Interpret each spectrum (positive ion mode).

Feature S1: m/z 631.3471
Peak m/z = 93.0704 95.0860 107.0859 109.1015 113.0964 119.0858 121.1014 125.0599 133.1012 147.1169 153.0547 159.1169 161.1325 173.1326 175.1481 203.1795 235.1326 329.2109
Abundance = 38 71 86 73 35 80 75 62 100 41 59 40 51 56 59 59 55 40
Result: Best ion formula, uncertain: C35H51O10+. Elutes at 747 s.
Fragment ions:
- 329.2109: C21H29O3+
- 235.1326: C14H19O3+
- 203.1795: C15H23+
- 175.1481: C13H19+
- 173.1326: C13H17+
- 161.1325: C12H17+
- 159.1169: C12H15+
- 153.0547: C8H9O3+
- 147.1169: C11H15+
- 133.1012: C10H13+
- 125.0599: C7H9O2+
- 121.1014: C9H13+
- 119.0858: C9H11+
- 113.0964: C7H13O+
- 109.1015: C8H13+
- 107.0859: C8H11+
- 95.0860: C7H11+
- 93.0704: C7H9+

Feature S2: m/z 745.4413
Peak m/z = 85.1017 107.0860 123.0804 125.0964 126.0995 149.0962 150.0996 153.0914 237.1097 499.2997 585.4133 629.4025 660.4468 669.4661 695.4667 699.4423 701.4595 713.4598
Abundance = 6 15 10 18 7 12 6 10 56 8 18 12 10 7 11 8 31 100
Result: Low-mass fragments fit 153.0914 C9H13O2+, 149.0962 C10H13O+, 125.0964 C8H13O+, 123.0804 C8H11O+, 107.0860 C8H11+, 85.1017 C6H13+. Elutes at 833 s.

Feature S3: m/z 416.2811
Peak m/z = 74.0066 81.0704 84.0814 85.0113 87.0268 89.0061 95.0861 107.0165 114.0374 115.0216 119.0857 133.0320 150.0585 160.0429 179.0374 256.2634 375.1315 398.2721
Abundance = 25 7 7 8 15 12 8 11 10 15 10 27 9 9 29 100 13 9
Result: Low-mass fragments fit 119.0857 C9H11+, 95.0861 C7H11+, 84.0814 C5H10N+, 81.0704 C6H9+. Elutes at 710 s.

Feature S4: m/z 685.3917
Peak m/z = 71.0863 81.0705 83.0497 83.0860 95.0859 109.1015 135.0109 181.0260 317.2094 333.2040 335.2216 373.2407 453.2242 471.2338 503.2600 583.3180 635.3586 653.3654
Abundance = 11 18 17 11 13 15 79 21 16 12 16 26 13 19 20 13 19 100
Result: Ion C37H58NaO10+, likely [M+Na]+ of C37H58O10; structure open. Elutes at 846 s.
Fragment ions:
- 653.3654: C36H54NaO9+
- 453.2242: C25H34NaO6+
- 335.2216: C20H31O4+
- 333.2040: C18H30NaO4+
- 317.2094: C18H30NaO3+
- 181.0260: C10H6NaO2+
- 109.1015: C8H13+
- 95.0859: C7H11+
- 83.0860: C6H11+
- 83.0497: C5H7O+
- 81.0705: C6H9+
- 71.0863: C5H11+

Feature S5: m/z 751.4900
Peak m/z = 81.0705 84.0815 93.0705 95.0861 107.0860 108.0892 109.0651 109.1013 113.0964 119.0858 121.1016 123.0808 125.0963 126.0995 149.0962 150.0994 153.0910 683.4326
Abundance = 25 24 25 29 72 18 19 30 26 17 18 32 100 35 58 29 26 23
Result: Low-mass fragments fit 149.0962 C10H13O+, 125.0963 C8H13O+, 123.0808 C8H11O+, 121.1016 C9H13+, 119.0858 C9H11+, 113.0964 C7H13O+, 109.1013 C8H13+, 109.0651 C7H9O+, 107.0860 C8H11+, 95.0861 C7H11+, 93.0705 C7H9+, 81.0705 C6H9+. Elutes at 769 s.

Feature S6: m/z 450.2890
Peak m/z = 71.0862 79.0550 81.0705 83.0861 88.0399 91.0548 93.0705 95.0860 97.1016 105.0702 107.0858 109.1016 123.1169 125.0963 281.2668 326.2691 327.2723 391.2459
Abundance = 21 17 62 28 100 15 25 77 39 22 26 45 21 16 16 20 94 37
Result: Formula candidates: C22H44NO6S+ (80% of fragment height). Low-mass fragments fit 125.0963 C8H13O+, 123.1169 C9H15+, 109.1016 C8H13+, 107.0858 C8H11+, 105.0702 C8H9+, 97.1016 C7H13+, 95.0860 C7H11+, 93.0705 C7H9+, 91.0548 C7H7+, 88.0399 C3H6NO2+, 83.0861 C6H11+, 81.0705 C6H9+. Possible markers: 91.0548 (benzyl or tropylium). Elutes at 710 s.

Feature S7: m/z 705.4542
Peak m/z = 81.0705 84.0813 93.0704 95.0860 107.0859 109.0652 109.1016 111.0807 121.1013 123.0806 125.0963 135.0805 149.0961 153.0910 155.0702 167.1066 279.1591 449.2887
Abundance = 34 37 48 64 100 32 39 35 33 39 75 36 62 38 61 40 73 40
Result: Low-mass fragments fit 155.0702 C8H11O3+, 149.0961 C10H13O+, 135.0805 C9H11O+, 125.0963 C8H13O+, 123.0806 C8H11O+, 121.1013 C9H13+, 111.0807 C7H11O+, 109.1016 C8H13+, 109.0652 C7H9O+, 107.0859 C8H11+, 95.0860 C7H11+, 93.0704 C7H9+, 84.0813 C5H10N+, 81.0705 C6H9+. Possible markers: 84.0813 (lysine or pipecolate immonium). Elutes at 718 s.

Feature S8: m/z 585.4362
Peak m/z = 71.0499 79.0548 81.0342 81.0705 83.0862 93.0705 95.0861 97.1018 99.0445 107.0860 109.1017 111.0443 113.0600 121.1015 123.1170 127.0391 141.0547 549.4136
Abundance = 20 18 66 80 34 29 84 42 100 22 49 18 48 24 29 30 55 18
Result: Formula candidates: C33H61O8+ (93% of fragment height). If right, neutral C33H60O8, [M+H]+. If C33H61O8+: fragment formulas: 141.0547 C7H9O3+, 127.0391 C6H7O3+, 123.1170 C9H15+, 121.1015 C9H13+, 113.0600 C6H9O2+, 111.0443 C6H7O2+, 109.1017 C8H13+, 107.0860 C8H11+, 99.0445 C5H7O2+, 97.1018 C7H13+, 95.0861 C7H11+, 93.0705 C7H9+, 83.0862 C6H11+, 81.0705 C6H9+, 81.0342 C5H5O+, 79.0548 C6H7+, 71.0499 C4H7O+. Elutes at 753 s.

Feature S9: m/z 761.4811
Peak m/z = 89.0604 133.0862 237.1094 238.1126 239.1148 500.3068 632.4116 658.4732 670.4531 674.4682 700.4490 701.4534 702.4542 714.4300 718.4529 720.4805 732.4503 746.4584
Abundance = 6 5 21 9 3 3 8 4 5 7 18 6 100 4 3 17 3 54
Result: Best ion formula, uncertain: C41H70NaO11+. This ion alone may not settle the call. Elutes at 779 s.

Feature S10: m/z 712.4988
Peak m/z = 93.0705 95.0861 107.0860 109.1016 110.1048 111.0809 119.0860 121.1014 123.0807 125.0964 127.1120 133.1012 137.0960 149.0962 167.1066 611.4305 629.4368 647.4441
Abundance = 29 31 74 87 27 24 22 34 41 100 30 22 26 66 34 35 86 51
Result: Tentatively CC1CC(C)C(O)(CO)OC1C1CC(C)C(C2(C)CCC(C3(C)CC(C)C4(OC(CC5CCC(C)C(C(C)C(=O)O)O5)CCC4C)O3)O2)O1 or a related isomer (C39H66O10, [M+NH4]+). Elutes at 838 s.
Candidates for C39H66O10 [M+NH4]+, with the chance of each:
- CC1CC(C)C(O)(CO)OC1C1CC(C)C(C2(C)CCC(C3(C)CC(C)C4(OC(CC5CCC(C)C(C(C)C(=O)O)O5)CCC4C)O3)O2)O1 (12%)
- COC1CC(CC2CCC(C)C(C(C)C(=O)O)O2)OC2(OC(C)(C3CCC(C)(C4OC(C5OC(O)C(C)CC5C)CC4C)O3)CC2C)C1C (6%)
- none of these (82%)
Fragment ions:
- 611.4305: C38H59O6+
- 167.1066: C10H15O2+
- 149.0962: C10H13O+
- 137.0960: C9H13O+
- 133.1012: C10H13+
- 127.1120: C8H15O+
- 125.0964: C8H13O+
- 123.0807: C8H11O+
- 121.1014: C9H13+
- 119.0860: C9H11+
- 111.0809: C7H11O+
- 109.1016: C8H13+
- 107.0860: C8H11+
- 95.0861: C7H11+
- 93.0705: C7H9+

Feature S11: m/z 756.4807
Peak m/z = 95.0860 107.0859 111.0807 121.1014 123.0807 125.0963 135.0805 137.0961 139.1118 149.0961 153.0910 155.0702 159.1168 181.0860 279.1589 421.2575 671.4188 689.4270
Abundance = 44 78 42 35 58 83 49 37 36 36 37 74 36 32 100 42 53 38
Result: Formula candidates: C40H71NO10P+ (95% of fragment height); C45H67NNaO7+ (100% of fragment height). If right, neutral C40H70NO10P, [M+H]+. If C40H71NO10P+: fragment formulas: 279.1589 C16H23O4+, 181.0860 C10H13O3+, 159.1168 C12H15+, 155.0702 C8H11O3+, 153.0910 C9H13O2+, 149.0961 C10H13O+, 139.1118 C9H15O+, 137.0961 C9H13O+, 135.0805 C9H11O+, 125.0963 C8H13O+, 123.0807 C8H11O+, 121.1014 C9H13+, 111.0807 C7H11O+, 107.0859 C8H11+, 95.0860 C7H11+. Elutes at 797 s.

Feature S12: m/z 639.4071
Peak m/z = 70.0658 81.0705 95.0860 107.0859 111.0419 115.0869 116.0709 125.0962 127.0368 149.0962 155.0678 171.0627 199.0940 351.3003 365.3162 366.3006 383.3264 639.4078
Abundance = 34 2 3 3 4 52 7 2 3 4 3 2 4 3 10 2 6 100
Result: Low-mass fragments fit 149.0962 C10H13O+, 116.0709 C5H10NO2+, 115.0869 C5H11N2O+, 107.0859 C8H11+, 95.0860 C7H11+. Elutes at 761 s.

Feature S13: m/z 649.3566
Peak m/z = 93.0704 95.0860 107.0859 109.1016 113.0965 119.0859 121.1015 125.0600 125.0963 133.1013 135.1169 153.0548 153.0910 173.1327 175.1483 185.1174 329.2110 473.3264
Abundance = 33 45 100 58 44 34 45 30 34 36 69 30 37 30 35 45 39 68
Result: Best ion formula, uncertain: C35H53O11+. This ion alone may not settle the call. Elutes at 743 s.
Fragment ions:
- 473.3264: C29H45O5+
- 329.2110: C21H29O3+
- 185.1174: C10H17O3+
- 175.1483: C13H19+
- 173.1327: C13H17+
- 153.0910: C9H13O2+
- 153.0548: C8H9O3+
- 135.1169: C10H15+
- 133.1013: C10H13+
- 125.0963: C8H13O+
- 125.0600: C7H9O2+
- 121.1015: C9H13+
- 119.0859: C9H11+
- 113.0965: C7H13O+
- 109.1016: C8H13+
- 107.0859: C8H11+
- 95.0860: C7H11+
- 93.0704: C7H9+

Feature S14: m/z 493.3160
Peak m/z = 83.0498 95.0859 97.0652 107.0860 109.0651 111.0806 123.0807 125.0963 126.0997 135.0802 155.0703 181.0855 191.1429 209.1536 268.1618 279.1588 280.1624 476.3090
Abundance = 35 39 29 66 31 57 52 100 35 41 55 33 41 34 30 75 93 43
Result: Best ion formula, uncertain: C28H45O7+. This ion alone may not settle the call. Elutes at 823 s.
Fragment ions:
- 279.1588: C16H23O4+
- 209.1536: C13H21O2+
- 191.1429: C13H19O+
- 181.0855: C10H13O3+
- 155.0703: C8H11O3+
- 135.0802: C9H11O+
- 125.0963: C8H13O+
- 123.0807: C8H11O+
- 111.0806: C7H11O+
- 109.0651: C7H9O+
- 107.0860: C8H11+
- 97.0652: C6H9O+
- 95.0859: C7H11+
- 83.0498: C5H7O+

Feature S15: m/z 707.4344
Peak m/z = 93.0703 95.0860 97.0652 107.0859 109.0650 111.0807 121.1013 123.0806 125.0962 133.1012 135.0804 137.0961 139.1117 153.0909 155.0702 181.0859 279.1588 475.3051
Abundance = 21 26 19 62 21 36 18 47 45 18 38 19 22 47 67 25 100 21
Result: Formula candidates: C39H63O11+ (96% of fragment height); C37H64NaO11+ (96% of fragment height). Low-mass fragments fit 155.0702 C8H11O3+, 139.1117 C9H15O+, 137.0961 C9H13O+, 135.0804 C9H11O+, 133.1012 C10H13+, 125.0962 C8H13O+, 123.0806 C8H11O+, 121.1013 C9H13+, 111.0807 C7H11O+, 109.0650 C7H9O+, 107.0859 C8H11+, 97.0652 C6H9O+, 95.0860 C7H11+, 93.0703 C7H9+. Elutes at 821 s.

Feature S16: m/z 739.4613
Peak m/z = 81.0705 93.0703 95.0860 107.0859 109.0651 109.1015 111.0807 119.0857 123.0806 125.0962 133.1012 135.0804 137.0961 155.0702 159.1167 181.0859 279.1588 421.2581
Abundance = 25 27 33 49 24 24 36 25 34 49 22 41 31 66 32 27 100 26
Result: Ion C40H67O12+, likely [M+H]+ of C40H66O12; structure open. Elutes at 774 s.
Fragment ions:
- 421.2581: C24H37O6+
- 279.1588: C16H23O4+
- 181.0859: C10H13O3+
- 159.1167: C12H15+
- 155.0702: C8H11O3+
- 137.0961: C9H13O+
- 135.0804: C9H11O+
- 133.1012: C10H13+
- 125.0962: C8H13O+
- 123.0806: C8H11O+
- 119.0857: C9H11+
- 111.0807: C7H11O+
- 109.1015: C8H13+
- 109.0651: C7H9O+
- 107.0859: C8H11+
- 95.0860: C7H11+
- 93.0703: C7H9+
- 81.0705: C6H9+

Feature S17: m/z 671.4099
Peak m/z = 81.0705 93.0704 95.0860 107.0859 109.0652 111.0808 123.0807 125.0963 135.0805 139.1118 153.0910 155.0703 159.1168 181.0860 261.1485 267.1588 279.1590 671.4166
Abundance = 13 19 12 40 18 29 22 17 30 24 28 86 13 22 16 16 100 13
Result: Formula candidates: C46H55O4+ (100% of fragment height). Low-mass fragments fit 159.1168 C12H15+, 155.0703 C8H11O3+, 139.1118 C9H15O+, 135.0805 C9H11O+, 125.0963 C8H13O+, 123.0807 C8H11O+, 111.0808 C7H11O+, 109.0652 C7H9O+, 107.0859 C8H11+, 95.0860 C7H11+, 93.0704 C7H9+, 81.0705 C6H9+. Elutes at 832 s.

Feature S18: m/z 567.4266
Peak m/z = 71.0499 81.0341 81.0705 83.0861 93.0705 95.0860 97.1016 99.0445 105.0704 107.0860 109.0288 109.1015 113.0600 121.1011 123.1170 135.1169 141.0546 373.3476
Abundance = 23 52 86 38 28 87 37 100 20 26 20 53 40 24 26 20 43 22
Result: Formula candidates: C33H59O7+ (92% of fragment height). Low-mass fragments fit 141.0546 C7H9O3+, 135.1169 C10H15+, 123.1170 C9H15+, 121.1011 C9H13+, 113.0600 C6H9O2+, 109.1015 C8H13+, 109.0288 C6H5O2+, 107.0860 C8H11+, 105.0704 C8H9+, 99.0445 C5H7O2+, 97.1016 C7H13+, 95.0860 C7H11+, 93.0705 C7H9+, 83.0861 C6H11+, 81.0705 C6H9+, 81.0341 C5H5O+. Elutes at 755 s.

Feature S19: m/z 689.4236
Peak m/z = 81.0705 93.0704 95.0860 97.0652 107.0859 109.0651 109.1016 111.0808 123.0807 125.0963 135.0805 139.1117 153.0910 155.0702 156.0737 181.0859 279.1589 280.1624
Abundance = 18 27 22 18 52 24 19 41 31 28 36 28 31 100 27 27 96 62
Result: Low-mass fragments fit 155.0702 C8H11O3+, 139.1117 C9H15O+, 135.0805 C9H11O+, 125.0963 C8H13O+, 123.0807 C8H11O+, 111.0808 C7H11O+, 109.1016 C8H13+, 109.0651 C7H9O+, 107.0859 C8H11+, 97.0652 C6H9O+, 95.0860 C7H11+, 93.0704 C7H9+, 81.0705 C6H9+. Elutes at 811 s.

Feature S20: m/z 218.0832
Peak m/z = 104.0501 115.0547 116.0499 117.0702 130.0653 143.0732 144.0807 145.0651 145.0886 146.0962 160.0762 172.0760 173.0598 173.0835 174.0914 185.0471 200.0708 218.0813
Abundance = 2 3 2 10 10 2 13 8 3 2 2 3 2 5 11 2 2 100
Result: Low-mass fragments fit 130.0653 C9H8N+, 117.0702 C9H9+, 116.0499 C8H6N+, 115.0547 C9H7+, 104.0501 C7H6N+. Possible markers: 130.0653 (indole methylene). Elutes at 843 s.

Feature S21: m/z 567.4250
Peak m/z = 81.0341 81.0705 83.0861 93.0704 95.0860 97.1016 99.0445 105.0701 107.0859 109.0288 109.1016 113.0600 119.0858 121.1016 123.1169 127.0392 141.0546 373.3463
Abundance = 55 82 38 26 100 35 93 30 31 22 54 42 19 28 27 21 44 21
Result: Formula candidates: C33H59O7+ (96% of fragment height). If right, neutral C33H58O7, [M+H]+. If C33H59O7+: main product ions: 373.3463 C26H45O+, 141.0546 C7H9O3+, 127.0392 C6H7O3+, 123.1169 C9H15+, 121.1016 C9H13+, 119.0858 C9H11+, 113.0600 C6H9O2+, 109.1016 C8H13+, 109.0288 C6H5O2+, 107.0859 C8H11+, 105.0701 C8H9+, 99.0445 C5H7O2+, 97.1016 C7H13+, 95.0860 C7H11+, 93.0704 C7H9+, 83.0861 C6H11+, 81.0705 C6H9+, 81.0341 C5H5O+. Elutes at 728 s.

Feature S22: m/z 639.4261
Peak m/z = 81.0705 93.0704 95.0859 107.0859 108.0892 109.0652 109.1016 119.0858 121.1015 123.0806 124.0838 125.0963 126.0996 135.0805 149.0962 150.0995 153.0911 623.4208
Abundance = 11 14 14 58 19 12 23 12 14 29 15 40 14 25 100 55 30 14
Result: Best ion formula, uncertain: C39H59O7+. This ion alone may not settle the call. Elutes at 795 s.
Fragment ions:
- 153.0911: C9H13O2+
- 149.0962: C10H13O+
- 135.0805: C9H11O+
- 125.0963: C8H13O+
- 123.0806: C8H11O+
- 121.1015: C9H13+
- 119.0858: C9H11+
- 109.1016: C8H13+
- 109.0652: C7H9O+
- 107.0859: C8H11+
- 95.0859: C7H11+
- 93.0704: C7H9+
- 81.0705: C6H9+

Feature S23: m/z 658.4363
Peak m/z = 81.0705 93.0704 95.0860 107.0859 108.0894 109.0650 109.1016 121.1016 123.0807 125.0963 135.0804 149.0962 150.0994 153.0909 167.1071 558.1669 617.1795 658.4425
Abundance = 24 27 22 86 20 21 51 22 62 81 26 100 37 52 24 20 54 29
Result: Formula candidates: C31H64NO13+ (74% of fragment height). Low-mass fragments fit 167.1071 C10H15O2+, 149.0962 C10H13O+, 135.0804 C9H11O+, 125.0963 C8H13O+, 123.0807 C8H11O+, 121.1016 C9H13+, 109.1016 C8H13+, 109.0650 C7H9O+, 107.0859 C8H11+, 95.0860 C7H11+, 93.0704 C7H9+, 81.0705 C6H9+. Elutes at 733 s.

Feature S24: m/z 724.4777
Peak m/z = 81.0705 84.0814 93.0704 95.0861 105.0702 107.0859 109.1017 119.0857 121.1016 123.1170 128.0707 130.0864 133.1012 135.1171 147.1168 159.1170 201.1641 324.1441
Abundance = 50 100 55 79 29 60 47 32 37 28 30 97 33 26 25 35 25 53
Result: Formula candidates: C43H66NO8+ (95% of fragment height). If right, neutral C43H65NO8, [M+H]+. If C43H66NO8+: assigned ions: 324.1441 C16H22NO6+, 201.1641 C15H21+, 159.1170 C12H15+, 147.1168 C11H15+, 135.1171 C10H15+, 133.1012 C10H13+, 130.0864 C6H12NO2+, 128.0707 C6H10NO2+, 123.1170 C9H15+, 121.1016 C9H13+, 119.0857 C9H11+, 109.1017 C8H13+, 107.0859 C8H11+, 105.0702 C8H9+, 95.0861 C7H11+, 93.0704 C7H9+, 84.0814 C5H10N+, 81.0705 C6H9+. Elutes at 717 s.

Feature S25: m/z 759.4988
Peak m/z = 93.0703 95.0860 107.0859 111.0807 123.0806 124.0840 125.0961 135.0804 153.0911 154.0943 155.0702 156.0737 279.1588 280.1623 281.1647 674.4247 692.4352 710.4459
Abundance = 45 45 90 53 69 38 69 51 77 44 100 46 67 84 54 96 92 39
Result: Ion C39H71N2O12+, likely [M+NH4]+ of C39H67NO12; structure open. Elutes at 825 s.
Fragment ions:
- 674.4247: C35H62O12+•
- 281.1647: C18H21N2O+
- 279.1588: C16H23O4+
- 155.0702: C8H11O3+
- 153.0911: C9H13O2+
- 135.0804: C9H11O+
- 125.0961: C8H13O+
- 123.0806: C8H11O+
- 111.0807: C7H11O+
- 107.0859: C8H11+
- 95.0860: C7H11+
- 93.0703: C7H9+

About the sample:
Mass spectrometer: Q Exactive
Medium: MYM
Run type: medium control
Extract: methanol
Dataset: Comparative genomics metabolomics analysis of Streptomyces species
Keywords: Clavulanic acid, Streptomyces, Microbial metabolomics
